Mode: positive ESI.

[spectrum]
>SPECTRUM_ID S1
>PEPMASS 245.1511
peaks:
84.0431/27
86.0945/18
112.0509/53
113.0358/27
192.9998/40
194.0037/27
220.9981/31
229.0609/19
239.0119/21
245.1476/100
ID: No annotation. Observed at 0.4 min.

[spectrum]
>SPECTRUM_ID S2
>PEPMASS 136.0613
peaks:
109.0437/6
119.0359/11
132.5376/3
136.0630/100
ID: Precursor loses NH3 to 119.0359. Composition C5H6N5+; not identified further. A better scan would help confirm this. Confidence 0.92. Observed at 0.7 min.

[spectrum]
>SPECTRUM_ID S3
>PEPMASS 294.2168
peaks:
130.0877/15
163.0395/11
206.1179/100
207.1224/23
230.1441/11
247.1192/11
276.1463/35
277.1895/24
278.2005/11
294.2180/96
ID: Precursor loses NH3 to 277.1895. C16H28N3O2+; most likely C16H27N3O2 as [M+H]+. No structure assigned. Confidence 0.81. Observed at 0.8 min.
Structure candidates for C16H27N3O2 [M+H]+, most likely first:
0.05 Cc1ccc(OCC(=O)NCCCNCCCCN)cc1 (in silico)
0.03 COc1cccc(CC(=O)NCCCNCCCCN)c1 (in silico)
0.03 Cc1ccccc1OCC(=O)NCCCNCCCCN (in silico)
0.89 something else

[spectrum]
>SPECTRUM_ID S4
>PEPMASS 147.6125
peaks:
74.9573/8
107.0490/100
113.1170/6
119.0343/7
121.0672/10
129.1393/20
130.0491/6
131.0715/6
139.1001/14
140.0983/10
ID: No confident match or formula. Observed at 0.8 min.

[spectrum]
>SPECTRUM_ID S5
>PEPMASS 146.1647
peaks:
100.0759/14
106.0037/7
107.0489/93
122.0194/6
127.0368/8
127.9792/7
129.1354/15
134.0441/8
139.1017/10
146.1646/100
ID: Composition C7H20N3+; not identified further. Much of the strong signal is not assigned to this ion. Observed at 0.8 min.

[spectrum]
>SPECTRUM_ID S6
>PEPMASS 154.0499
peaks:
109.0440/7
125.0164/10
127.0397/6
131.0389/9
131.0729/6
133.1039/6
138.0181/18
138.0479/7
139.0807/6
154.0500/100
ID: Precursor loses HCN to 127.0397. C7H8NO3+; most likely C7H7NO3 as [M+H]+. No structure assigned. Observed at 1.2 min.

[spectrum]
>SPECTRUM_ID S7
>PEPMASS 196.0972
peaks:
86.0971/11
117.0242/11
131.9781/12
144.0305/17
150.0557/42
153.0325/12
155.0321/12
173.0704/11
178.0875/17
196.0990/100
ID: Precursor loses H2O to 178.0875, C2H6O to 150.0557. Fragments with one fitting formula: 86.0971 C5H12N+. Possible markers: 86.0971 (leucine or isoleucine immonium). Observed at 1.2 min.

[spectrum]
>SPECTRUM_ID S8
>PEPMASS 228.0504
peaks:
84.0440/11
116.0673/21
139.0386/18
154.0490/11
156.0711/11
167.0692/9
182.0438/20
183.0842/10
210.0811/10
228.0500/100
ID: Precursor loses CH2O2 to 182.0438, C2H2O3 to 154.0490. Tentative composition C9H10NO6+. Observed at 1.2 min.

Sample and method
Acquired on: maXis
Preparation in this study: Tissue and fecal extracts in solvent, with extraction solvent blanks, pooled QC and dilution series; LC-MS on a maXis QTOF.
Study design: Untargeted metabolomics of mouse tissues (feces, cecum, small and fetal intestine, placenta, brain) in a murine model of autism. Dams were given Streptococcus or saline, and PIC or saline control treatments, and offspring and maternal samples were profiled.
Run type: pooled QC
Project: CalTech murine model autism study
